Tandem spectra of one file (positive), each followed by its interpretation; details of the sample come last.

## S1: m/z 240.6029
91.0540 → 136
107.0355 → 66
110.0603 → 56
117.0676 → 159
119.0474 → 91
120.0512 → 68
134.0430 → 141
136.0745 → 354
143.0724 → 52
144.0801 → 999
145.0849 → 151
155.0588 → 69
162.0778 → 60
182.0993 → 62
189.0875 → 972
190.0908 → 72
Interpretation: No confident match or formula. Retention time: 159 s.

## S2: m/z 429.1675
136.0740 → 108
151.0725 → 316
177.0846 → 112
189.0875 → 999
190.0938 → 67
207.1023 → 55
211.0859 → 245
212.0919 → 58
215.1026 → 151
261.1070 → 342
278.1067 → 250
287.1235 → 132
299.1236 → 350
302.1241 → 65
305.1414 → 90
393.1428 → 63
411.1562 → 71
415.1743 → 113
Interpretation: Unknown. Retention time: 162 s.

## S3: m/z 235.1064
116.0499 → 64 C8H6N+
118.0637 → 114 C8H8N+
120.0797 → 50 C8H10N+
145.0749 → 175 C9H9N2+
146.0850 → 52
147.0902 → 423 C9H11N2+
148.0948 → 50
161.1055 → 271 C10H13N2+
173.0706 → 463 C10H9N2O+
174.0757 → 82
187.0902 → 44
189.1009 → 167 C11H13N2O+
190.1039 → 46
191.0804 → 999 C10H11N2O2+
192.0861 → 66
202.0756 → 60
217.0974 → 305 C12H13N2O2+
235.1050 → 105 C12H15N2O3+ (precursor)
Interpretation: [M+H]+ of C12H14N2O3; best candidate, uncertain: 4-(2-hydroxyethyl)-6,7-dimethyl-1H-quinoxaline-2,3-dione, Cc1cc2[nH]c(=O)c(=O)n(CCO)c2cc1C. Retention time: 188 s.
Ranked candidates for C12H14N2O3 [M+H]+: 4-(2-hydroxyethyl)-6,7-dimethyl-1H-quinoxaline-2,3-dione, Cc1cc2[nH]c(=O)c(=O)n(CCO)c2cc1C (0.58) | other (0.42)

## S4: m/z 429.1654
79.0532 → 71 C6H7+
86.0956 → 123 C5H12N+
110.0725 → 74
116.0718 → 55
120.0794 → 67 C8H10N+
136.0755 → 110 C8H10NO+
150.0631 → 62
161.0197 → 111
173.0170 → 59
174.0853 → 58
180.0979 → 88
188.1049 → 110
191.1029 → 999
192.1114 → 84 C10H14N3O+
228.1265 → 71
234.1105 → 76 C8H17ClN5O+
239.0721 → 70
269.1533 → 239
Interpretation: [M+H]+ of C18H21ClN10O; best candidate, uncertain: Nc1nc(Cl)c(N)c(OCC2C=CC(n3cnc4c(NC5CC5)nc(N)nc43)C2)n1. Retention time: 191 s.
Ranked candidates for C18H21ClN10O [M+H]+: Nc1nc(Cl)c(N)c(OCC2C=CC(n3cnc4c(NC5CC5)nc(N)nc43)C2)n1 (0.51) | Nc1nc(N)c(Cl)c(OCC2C=CC(n3cnc4c(NC5CC5)nc(N)nc43)C2)n1 (in silico) (0.05) | other (0.44)

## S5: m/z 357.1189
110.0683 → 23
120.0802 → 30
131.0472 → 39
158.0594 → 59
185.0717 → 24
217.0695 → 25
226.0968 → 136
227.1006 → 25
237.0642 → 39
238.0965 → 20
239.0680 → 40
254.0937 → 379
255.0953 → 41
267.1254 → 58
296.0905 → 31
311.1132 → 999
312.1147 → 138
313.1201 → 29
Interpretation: Losses from the precursor: CH2O2 to 311.1132. Formula candidates: C15H22N2O6P+ (score 0.13, explains 90%). Retention time: 194 s.

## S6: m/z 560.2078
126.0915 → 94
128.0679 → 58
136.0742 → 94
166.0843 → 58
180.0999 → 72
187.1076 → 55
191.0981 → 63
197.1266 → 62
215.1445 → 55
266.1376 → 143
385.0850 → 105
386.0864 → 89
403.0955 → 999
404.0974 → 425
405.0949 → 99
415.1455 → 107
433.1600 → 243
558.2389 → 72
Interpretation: Small ions: 126.0915 C7H12NO+. Retention time: 196 s.

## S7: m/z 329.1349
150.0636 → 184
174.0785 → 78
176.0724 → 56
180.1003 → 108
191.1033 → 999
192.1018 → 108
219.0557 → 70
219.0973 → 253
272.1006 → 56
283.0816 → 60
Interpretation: No annotation. Retention time: 207 s.

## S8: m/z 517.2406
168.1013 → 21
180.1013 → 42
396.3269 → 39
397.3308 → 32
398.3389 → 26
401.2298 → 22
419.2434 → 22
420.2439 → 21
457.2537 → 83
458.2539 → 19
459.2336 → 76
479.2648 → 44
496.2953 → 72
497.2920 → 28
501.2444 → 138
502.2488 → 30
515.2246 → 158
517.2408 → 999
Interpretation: Tentative composition C26H38NaO9+. This ion alone may not settle the call. Retention time: 236 s.

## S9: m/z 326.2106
79.0536 → 38
103.0535 → 47 C8H7+
105.0687 → 999 C8H9+
106.0724 → 80
180.1017 → 55 C10H14NO2+
191.1069 → 50 C12H15O2+
204.1362 → 60 C13H18NO+
209.1170 → 54
226.0865 → 44 C14H12NO2+
324.1953 → 390
326.2116 → 450 C21H28NO2+ (precursor)
Interpretation: Tentative composition C21H28NO2+. Retention time: 241 s.

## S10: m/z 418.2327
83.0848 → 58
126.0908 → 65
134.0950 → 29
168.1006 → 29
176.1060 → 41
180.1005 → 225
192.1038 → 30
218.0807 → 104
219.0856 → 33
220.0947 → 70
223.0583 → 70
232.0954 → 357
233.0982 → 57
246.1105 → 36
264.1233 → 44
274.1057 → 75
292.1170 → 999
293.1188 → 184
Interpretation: Small ions: 83.0848 C6H11+. Formula candidates: C22H32N3O5+ (score 0.16, explains 90%). Retention time: 254 s.

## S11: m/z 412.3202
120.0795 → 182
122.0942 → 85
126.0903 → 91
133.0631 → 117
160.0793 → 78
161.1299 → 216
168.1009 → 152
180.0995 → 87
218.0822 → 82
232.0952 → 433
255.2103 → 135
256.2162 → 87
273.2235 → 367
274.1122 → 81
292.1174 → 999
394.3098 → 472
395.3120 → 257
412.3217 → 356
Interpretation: Tentative composition C27H42NO2+. Retention time: 276 s.

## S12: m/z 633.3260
126.0880 → 39
148.0725 → 43 C7H11NNaO+
168.1005 → 46 C9H14NO2+
180.1003 → 70 C10H14NO2+
202.0811 → 59
297.1558 → 129
315.1675 → 999
316.1689 → 144
317.1696 → 65
327.1365 → 40
331.1628 → 39
341.1458 → 84
342.1416 → 38
476.2455 → 38
494.2588 → 64
512.2804 → 42
631.3082 → 48
633.3240 → 571 C33H46N4NaO7+ (precursor)
Interpretation: Ion C33H46N4NaO7+, likely [M+Na]+ of C33H46N4O7; structure open. Likely class: Tetrapyrroles and derivatives. This ion alone may not settle the call. Retention time: 286 s.

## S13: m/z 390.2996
92.0484 → 113 C6H6N+
107.0833 → 77
108.0433 → 178 C6H6NO+
120.0807 → 186 C8H10N+
129.0670 → 69
145.0993 → 205 C11H13+
146.0963 → 102 C10H12N+
147.1160 → 71 C11H15+
149.1307 → 66 C11H17+
156.0105 → 999
201.1613 → 68 C15H21+
202.1595 → 118 C14H20N+
213.1625 → 69 C16H21+
241.0978 → 82
309.2548 → 289 C23H33+
310.2606 → 146
337.2515 → 76 C24H33O+
355.2601 → 127 C24H35O2+
Interpretation: Tentative composition C24H40NO3+. Retention time: 308 s.

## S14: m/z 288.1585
95.0844 → 42 C7H11+
131.0485 → 103 C9H7O+
135.0429 → 999 C8H7O2+ methylenedioxybenzyl or methoxybenzoyl
136.0451 → 126
138.0901 → 335 C8H12NO+ (*C=CC(=O)N1CCCCC1)
175.0752 → 56 C11H11O2+ (*C=CCCc1ccc2c(c1)OCO2)
288.1589 → 272 C17H22NO3+ (precursor)
Interpretation: [M+H]+ of C17H21NO3, probably Piperanine, O=C(C=CCCc1ccc2c(c1)OCO2)N1CCCCC1. Retention time: 324 s.
Ranked candidates for C17H21NO3 [M+H]+: Piperanine, O=C(C=CCCc1ccc2c(c1)OCO2)N1CCCCC1 (0.84) | other (0.16)

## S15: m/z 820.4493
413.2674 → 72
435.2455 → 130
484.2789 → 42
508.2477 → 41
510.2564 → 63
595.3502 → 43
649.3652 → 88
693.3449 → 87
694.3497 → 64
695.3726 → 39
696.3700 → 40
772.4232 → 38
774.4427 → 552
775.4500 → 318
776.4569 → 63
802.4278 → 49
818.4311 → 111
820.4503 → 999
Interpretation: Tentative composition C42H68NaO14+. The selected precursor is its M+1 isotope peak. Retention time: 325 s.

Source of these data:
Organism: Homo sapiens
Mass spectrometer: maXis
Preparation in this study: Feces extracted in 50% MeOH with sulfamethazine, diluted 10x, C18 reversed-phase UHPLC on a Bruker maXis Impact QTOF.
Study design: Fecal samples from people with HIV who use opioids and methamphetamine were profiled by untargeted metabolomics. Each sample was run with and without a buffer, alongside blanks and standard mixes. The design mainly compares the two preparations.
Method: C18 RP-UHPLC, Bruker maXis Impact
Clinical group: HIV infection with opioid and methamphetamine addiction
Treatment: no buffer
Material: feces
Extract: 50% methanol
Study: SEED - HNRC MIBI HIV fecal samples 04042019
